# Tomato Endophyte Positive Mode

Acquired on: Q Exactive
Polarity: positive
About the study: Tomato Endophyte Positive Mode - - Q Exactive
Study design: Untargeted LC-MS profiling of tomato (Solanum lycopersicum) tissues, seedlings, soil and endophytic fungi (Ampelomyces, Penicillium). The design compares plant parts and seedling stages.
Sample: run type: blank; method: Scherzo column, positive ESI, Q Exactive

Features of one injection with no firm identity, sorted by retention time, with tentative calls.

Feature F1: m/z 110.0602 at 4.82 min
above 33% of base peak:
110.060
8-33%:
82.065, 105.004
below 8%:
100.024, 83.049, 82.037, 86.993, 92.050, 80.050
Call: Ion formula C6H8NO+; adduct and structure open.

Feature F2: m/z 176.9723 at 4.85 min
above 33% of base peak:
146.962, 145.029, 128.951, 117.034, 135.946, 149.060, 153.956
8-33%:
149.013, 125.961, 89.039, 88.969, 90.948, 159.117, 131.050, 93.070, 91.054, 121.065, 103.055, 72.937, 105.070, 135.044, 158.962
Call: Probably not a sample metabolite as such: iron adduct ion, FeC4H6N2ONa+. Estimated probability 0.93.

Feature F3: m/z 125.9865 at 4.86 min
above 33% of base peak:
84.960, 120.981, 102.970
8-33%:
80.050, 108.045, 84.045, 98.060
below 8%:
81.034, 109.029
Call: Probably not a sample metabolite as such: calcium adduct ion, CaC3H4NO2+. Estimated probability 0.65.

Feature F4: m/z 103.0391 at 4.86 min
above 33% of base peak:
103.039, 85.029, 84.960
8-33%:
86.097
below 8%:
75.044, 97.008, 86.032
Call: Precursor loses H2O to 85.029, CO to 75.044. Low-mass fragments fit 85.029 C4H5O2+, 75.044 C3H7O2+. Formula: undetermined. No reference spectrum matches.

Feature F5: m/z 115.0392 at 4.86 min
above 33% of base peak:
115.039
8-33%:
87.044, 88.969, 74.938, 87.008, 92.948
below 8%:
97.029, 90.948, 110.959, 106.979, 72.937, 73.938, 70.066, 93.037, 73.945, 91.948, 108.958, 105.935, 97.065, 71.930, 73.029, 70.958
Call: Precursor loses H2O to 97.029, CO to 87.044, C2H4 to 87.008. Low-mass fragments fit 87.044 C4H7O2+, 87.008 C3H3O3+, 73.029 C3H5O2+. Formula: undetermined. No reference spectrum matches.

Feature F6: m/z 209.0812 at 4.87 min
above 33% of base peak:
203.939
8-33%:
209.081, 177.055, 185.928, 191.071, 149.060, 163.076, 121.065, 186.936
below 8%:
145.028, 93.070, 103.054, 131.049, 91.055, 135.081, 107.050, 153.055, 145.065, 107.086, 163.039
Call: Ion formula C11H13O4+; adduct and structure open.

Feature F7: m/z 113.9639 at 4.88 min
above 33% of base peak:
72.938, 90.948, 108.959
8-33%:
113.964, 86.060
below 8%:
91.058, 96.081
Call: Probably not a sample metabolite as such: iron adduct ion, FeC2H4NO+. Estimated probability 0.97.

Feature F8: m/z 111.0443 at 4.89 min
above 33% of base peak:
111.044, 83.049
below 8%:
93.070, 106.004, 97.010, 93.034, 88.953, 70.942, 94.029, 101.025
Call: C6H7O2+; most likely C6H6O2 as [M+H]+. No structure assigned. Estimated probability 0.82.
Chance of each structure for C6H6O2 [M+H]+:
0.09 Hydroquinone, Oc1ccc(O)cc1
0.06 Resorcinol, Oc1cccc(O)c1
0.06 Catechol, Oc1ccccc1O
0.04 5-Methylfurfural, Cc1ccc(C=O)o1
0.75 none of these
Peaks:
83.049: C5H7O+ loss of CO
93.034: C6H5O+ loss of H2O
111.044: C6H7O2+ (precursor)

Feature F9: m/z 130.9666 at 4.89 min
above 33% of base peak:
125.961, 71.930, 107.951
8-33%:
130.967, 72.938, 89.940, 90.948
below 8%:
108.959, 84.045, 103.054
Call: Reads as inorganic or metal-containing ion. Estimated probability 0.80.

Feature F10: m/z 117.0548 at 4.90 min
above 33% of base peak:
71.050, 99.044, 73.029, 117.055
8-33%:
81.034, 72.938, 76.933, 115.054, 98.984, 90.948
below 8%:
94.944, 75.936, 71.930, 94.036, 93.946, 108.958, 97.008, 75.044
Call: C5H9O3+; most likely C5H8O3 as [M+H]+. No structure assigned. Estimated probability 0.73.
Peaks:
71.050: C4H7O+ loss of CH2O2
73.029: C3H5O2+ loss of C2H4O
75.044: C3H7O2+ loss of C2H2O
81.034: C5H5O+ loss of 2 H2O
99.044: C5H7O2+ loss of H2O
117.055: C5H9O3+ (precursor)

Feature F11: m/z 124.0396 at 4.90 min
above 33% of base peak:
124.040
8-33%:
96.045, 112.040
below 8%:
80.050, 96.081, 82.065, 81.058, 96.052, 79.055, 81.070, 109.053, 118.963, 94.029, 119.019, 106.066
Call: Best ion formula, uncertain: C6H6NO2+. Possibly formed in the source. Estimated probability 0.78.
Peaks:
80.050: C5H6N+ loss of CO2
94.029: C5H4NO+ loss of CH2O
96.045: C5H6NO+ loss of CO
124.040: C6H6NO2+ (precursor)

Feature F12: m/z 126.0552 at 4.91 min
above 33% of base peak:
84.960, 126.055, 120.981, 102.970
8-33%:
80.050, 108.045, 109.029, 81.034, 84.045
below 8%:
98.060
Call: C6H8NO2+; most likely C6H7NO2 as [M+H]+. No structure assigned. Some main peaks are unassigned, so the spectrum may be mixed.

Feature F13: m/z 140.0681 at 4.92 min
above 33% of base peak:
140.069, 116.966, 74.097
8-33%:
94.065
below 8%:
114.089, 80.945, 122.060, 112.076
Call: Reads as inorganic or metal-containing ion. A better scan would help confirm this. Estimated probability 0.78.

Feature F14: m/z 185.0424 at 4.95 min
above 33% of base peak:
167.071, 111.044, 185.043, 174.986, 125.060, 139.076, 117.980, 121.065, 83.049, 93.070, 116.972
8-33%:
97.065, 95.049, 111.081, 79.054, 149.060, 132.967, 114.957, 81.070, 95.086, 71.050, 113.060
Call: Best ion formula, uncertain: C6H10NaO5+. Some main peaks are unassigned, so the spectrum may be mixed.

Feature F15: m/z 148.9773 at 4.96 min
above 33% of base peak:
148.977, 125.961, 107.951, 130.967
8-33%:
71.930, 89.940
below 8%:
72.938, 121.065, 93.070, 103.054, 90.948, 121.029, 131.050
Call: Probably not a sample metabolite as such: iron adduct ion, FeC2H7NO3+. Estimated probability 0.97.

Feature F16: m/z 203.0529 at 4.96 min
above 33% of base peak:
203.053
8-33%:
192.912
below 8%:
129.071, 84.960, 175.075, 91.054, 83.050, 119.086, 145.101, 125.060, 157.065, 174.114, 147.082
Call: Best ion formula, uncertain: C6H12NaO6+. Another ion of the same compound would help confirm this.

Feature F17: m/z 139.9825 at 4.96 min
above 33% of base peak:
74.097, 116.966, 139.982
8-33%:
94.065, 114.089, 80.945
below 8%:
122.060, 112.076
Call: Reads as inorganic or metal-containing ion. A better scan would help confirm this. Estimated probability 0.78.

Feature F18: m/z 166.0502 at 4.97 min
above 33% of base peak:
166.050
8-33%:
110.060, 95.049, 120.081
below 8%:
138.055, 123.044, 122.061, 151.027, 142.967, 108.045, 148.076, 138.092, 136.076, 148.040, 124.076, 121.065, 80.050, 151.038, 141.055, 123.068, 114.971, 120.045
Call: C8H8NO3+; most likely C8H7NO3 as [M+H]+. No structure assigned. Estimated probability 0.87.
Chance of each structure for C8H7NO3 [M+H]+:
0.45 Coixol, COc1ccc2nc(O)oc2c1
0.11 5-methoxy-3H-1,3-benzoxazol-2-one, COc1ccc2oc(=O)[nH]c2c1
0.44 none of these
Peaks:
80.050: C5H6N+ loss of C3H2O3
95.049: C6H7O+ loss of C2HNO2
108.045: C6H6NO+ loss of C2H2O2
110.060: C6H8NO+ loss of C2O2
120.045: C7H6NO+ loss of CH2O2
122.061: C7H8NO+ loss of CO2
123.044: C7H7O2+ loss of HNCO
138.055: C7H8NO2+ loss of CO
148.040: C8H6NO2+ loss of H2O
151.027: C7H5NO3+•
166.050: C8H8NO3+ (precursor)

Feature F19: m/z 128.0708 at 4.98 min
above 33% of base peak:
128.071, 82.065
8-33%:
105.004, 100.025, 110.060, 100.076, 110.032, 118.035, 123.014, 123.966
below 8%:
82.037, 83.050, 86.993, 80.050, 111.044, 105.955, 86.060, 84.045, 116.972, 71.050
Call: Ion formula C6H10NO2+; adduct and structure open.

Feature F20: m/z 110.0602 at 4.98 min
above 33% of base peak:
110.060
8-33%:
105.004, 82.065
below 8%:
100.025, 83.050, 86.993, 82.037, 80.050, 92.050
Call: Ion formula C6H8NO+; adduct and structure open.

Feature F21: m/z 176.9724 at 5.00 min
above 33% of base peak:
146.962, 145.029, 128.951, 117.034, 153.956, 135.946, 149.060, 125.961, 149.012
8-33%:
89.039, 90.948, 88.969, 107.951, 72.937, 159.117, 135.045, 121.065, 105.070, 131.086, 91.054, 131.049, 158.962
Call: Probably not a sample metabolite as such: iron adduct ion, FeC4H6N2ONa+. Estimated probability 0.93.

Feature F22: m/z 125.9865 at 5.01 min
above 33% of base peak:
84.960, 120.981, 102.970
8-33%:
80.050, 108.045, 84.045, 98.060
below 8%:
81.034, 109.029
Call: Probably not a sample metabolite as such: calcium adduct ion, CaC3H4NO2+. Estimated probability 0.65.
